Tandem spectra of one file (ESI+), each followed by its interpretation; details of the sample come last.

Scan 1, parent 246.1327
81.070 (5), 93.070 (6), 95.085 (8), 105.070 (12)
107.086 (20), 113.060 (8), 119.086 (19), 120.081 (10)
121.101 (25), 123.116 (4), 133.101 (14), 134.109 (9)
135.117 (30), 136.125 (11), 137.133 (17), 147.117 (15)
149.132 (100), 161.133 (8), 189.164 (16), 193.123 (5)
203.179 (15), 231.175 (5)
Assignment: Fragments with one fitting formula: 161.133 C12H17+, 147.117 C11H15+, 135.117 C10H15+, 133.101 C10H13+, 121.101 C9H13+, 120.081 C8H10N+, 119.086 C9H11+, 113.060 C6H9O2+, 107.086 C8H11+, 105.070 C8H9+, 95.085 C7H11+, 93.070 C7H9+. No formula scored well. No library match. RT = 11.4 min

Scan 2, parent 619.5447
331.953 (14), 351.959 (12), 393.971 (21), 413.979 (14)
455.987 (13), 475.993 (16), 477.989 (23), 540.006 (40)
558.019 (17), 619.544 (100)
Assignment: Likely inorganic or metal-containing ion. Estimated probability 0.80. RT = 16.8 min

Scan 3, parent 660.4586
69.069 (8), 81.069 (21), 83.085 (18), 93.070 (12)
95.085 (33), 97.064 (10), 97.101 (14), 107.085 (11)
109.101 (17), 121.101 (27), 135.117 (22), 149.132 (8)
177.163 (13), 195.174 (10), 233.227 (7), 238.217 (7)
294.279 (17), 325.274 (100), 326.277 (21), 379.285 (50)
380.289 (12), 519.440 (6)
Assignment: Likely the lipid PE 30:2 (C35H66NO8P, [M+H]+). Estimated probability 0.76. RT = 17.6 min.
Peaks:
- 69.069 C5H9+
- 81.069 C6H9+
- 83.085 C6H11+
- 93.070 C7H9+
- 95.085 C7H11+
- 97.064 C6H9O+
- 97.101 C7H13+
- 107.085 C8H11+
- 109.101 C8H13+
- 121.101 C9H13+
- 135.117 C10H15+
- 149.132 C11H17+
- 177.163 C13H21+
- 195.174 C13H23O+
- 233.227 C17H29+
- 238.217 C15H28NO+
- 294.279 C19H36NO+
- 325.274 C20H37O3+
- 379.285 C23H39O4+
- 519.440 C33H59O4+

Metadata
Organism or sample type: Burkholderia
Instrument: impact
Preparation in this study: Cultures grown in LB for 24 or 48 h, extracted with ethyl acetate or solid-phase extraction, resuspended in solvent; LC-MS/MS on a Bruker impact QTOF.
Medium: LB
Strain: Burkholderia multivorans ATCC 17616
Extract: ethyl acetate
Time: 24 h
Study: Burkholderia trimethoprim LB
Tags: Burkholderia, Trimethoprim
